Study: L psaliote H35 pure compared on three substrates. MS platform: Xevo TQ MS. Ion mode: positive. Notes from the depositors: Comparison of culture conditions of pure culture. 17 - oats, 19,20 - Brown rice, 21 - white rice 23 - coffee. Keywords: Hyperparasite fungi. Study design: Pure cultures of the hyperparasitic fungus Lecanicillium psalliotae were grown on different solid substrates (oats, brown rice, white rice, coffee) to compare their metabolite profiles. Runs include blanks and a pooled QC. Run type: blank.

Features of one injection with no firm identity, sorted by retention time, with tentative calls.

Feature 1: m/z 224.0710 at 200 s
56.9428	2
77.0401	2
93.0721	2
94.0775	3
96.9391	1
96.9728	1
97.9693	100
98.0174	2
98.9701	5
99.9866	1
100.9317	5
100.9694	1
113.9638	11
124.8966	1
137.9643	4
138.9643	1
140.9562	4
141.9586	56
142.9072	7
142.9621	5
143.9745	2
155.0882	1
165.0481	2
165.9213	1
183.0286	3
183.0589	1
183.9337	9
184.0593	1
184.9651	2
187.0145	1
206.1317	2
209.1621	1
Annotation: Probably not a sample metabolite as such: iron adduct ion, FeC7H20O4+.

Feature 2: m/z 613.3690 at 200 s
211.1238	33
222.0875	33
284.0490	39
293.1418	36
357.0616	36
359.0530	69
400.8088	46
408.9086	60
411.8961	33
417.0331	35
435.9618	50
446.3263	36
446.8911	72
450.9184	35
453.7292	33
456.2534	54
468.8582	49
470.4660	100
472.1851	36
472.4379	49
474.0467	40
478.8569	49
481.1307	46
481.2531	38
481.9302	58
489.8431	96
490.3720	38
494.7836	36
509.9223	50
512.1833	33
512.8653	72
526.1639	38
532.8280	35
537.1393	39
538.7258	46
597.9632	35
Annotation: Best ion formula, uncertain: C34H54NaO8+. Another ion of the same compound would help confirm this.

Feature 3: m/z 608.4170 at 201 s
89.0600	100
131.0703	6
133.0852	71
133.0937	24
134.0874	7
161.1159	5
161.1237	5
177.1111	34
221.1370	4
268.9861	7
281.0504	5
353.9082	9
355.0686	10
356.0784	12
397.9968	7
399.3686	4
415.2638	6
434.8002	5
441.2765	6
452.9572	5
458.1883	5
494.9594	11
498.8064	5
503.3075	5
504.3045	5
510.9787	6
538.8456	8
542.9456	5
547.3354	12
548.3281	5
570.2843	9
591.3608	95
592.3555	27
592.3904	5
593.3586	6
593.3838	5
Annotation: Composition C34H58NO8+; not identified further. This scan alone may not settle the call.

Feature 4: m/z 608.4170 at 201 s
87.0472	10
89.0590	65
90.0646	6
117.0865	7
117.0968	7
133.0866	100
177.1106	21
245.1905	11	C17H25O+
254.0086	6
265.1731	5
279.8741	8
281.0567	7
346.9492	8
355.0399	5
355.0664	7
387.2787	8
396.3829	10	C25H50NO2+
399.2607	5
400.9897	8
401.9949	7
402.9600	5
409.0231	11
428.3847	7
436.3482	5
464.3904	10	C32H50NO+ (loss of C2H8O7)
466.2867	9
494.3691	5	C25H52NO8+ (loss of C9H6)
495.8891	6
507.4157	5
509.7988	5
520.8133	17
536.9462	5
547.3416	11
549.0826	7
591.3560	56
592.3661	15
Annotation: Best ion formula, uncertain: C34H58NO8+.

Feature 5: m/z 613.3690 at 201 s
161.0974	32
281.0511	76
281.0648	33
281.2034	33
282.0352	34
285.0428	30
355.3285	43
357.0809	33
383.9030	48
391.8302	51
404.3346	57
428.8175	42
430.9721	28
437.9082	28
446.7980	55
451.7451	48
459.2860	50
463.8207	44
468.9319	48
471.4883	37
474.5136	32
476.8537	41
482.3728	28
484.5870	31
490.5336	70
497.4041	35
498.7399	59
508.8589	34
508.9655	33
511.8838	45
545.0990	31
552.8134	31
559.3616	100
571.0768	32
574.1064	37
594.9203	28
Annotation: Best ion formula, uncertain: C34H54NaO8+. Another ion of the same compound would help confirm this.

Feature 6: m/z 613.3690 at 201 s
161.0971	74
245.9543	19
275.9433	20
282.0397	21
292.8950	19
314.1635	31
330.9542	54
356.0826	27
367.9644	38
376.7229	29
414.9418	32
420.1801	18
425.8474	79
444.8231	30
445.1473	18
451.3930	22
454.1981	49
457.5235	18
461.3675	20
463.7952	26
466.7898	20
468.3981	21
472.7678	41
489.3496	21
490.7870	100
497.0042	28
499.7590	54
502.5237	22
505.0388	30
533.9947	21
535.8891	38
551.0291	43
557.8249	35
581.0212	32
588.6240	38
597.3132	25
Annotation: Best ion formula, uncertain: C34H54NaO8+. Another ion of the same compound would help confirm this.

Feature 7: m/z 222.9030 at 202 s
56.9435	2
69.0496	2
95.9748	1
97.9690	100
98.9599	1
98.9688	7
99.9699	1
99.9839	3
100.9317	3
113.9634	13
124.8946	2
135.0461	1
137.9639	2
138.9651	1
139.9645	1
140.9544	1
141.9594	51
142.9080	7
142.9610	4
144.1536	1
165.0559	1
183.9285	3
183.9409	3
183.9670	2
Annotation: Reads as inorganic or metal-containing ion.

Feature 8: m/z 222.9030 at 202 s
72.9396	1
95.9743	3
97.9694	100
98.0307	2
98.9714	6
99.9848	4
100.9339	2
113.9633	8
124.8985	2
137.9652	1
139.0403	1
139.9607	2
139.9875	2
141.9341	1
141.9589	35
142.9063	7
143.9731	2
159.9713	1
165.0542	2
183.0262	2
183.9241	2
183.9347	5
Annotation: Reads as inorganic or metal-containing ion.

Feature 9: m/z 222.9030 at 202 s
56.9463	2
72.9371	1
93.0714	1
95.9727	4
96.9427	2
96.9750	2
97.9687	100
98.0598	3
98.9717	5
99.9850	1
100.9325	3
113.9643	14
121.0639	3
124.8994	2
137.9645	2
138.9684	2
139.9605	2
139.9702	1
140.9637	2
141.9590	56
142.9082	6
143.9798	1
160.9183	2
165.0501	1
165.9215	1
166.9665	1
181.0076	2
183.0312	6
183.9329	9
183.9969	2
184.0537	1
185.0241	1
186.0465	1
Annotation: Reads as inorganic or metal-containing ion.

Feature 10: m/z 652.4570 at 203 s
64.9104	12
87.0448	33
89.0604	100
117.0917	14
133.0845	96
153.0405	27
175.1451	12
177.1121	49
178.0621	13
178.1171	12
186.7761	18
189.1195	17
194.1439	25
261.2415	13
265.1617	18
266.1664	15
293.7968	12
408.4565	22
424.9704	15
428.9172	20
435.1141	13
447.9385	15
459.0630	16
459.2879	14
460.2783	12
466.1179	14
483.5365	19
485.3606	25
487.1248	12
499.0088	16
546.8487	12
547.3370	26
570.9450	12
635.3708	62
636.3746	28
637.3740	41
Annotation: No confident match or formula.

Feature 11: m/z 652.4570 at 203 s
87.0452	24	C4H7O2+
88.0541	3
89.0597	100
115.0586	5
117.0922	3
118.0187	4
131.0722	15
133.0858	65
175.0980	4
177.1101	14
222.1476	3
265.1676	4
266.1602	5	C11H24NO6+
341.1228	3
373.8203	3
398.2422	3
409.0714	4
413.0247	3
439.0591	6
442.2624	3
457.8898	4
481.7290	4
488.9527	3
499.7816	3
508.9268	3
513.8066	5
531.2892	3
536.7782	4
548.3289	6
557.7872	3
557.8137	5
591.3524	8
635.3561	6
635.3886	22
635.8209	3
636.3699	7
Annotation: Best ion formula, uncertain: C33H67NO9P+.

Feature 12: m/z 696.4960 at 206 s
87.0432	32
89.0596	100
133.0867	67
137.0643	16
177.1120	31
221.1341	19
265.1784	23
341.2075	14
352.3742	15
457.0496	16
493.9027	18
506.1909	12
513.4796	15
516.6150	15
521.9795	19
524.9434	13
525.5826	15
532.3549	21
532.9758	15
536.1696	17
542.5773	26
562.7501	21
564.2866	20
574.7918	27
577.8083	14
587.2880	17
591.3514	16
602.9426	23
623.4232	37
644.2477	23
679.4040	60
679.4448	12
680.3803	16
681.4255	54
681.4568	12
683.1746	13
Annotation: Not annotated.

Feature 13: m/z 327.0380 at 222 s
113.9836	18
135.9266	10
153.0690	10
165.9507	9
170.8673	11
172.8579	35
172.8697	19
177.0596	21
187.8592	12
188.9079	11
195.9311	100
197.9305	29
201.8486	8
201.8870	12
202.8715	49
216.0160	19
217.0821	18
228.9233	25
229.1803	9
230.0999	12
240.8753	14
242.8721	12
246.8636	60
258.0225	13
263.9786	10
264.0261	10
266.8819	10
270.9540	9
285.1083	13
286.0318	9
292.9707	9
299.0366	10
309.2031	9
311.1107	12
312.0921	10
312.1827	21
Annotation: Reads as inorganic or metal-containing ion.

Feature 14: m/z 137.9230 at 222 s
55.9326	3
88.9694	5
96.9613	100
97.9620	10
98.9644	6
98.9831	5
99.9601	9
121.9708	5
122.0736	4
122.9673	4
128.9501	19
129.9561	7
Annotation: Reads as inorganic or metal-containing ion.

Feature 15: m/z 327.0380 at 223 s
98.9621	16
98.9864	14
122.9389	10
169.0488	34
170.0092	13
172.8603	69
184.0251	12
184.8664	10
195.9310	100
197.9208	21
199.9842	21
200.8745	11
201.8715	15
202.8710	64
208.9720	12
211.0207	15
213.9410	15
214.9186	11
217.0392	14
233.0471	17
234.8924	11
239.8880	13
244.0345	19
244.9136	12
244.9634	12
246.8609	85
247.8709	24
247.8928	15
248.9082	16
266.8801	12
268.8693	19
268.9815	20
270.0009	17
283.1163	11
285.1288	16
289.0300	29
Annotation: Reads as inorganic or metal-containing ion.

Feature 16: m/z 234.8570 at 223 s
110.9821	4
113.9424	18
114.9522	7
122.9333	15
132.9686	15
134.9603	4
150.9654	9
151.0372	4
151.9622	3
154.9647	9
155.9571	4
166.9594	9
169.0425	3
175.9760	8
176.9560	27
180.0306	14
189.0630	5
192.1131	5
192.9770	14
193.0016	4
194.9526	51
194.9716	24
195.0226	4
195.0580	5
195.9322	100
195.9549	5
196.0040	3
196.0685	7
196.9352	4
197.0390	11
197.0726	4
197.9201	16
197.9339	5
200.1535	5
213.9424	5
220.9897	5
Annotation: Reads as inorganic or metal-containing ion.
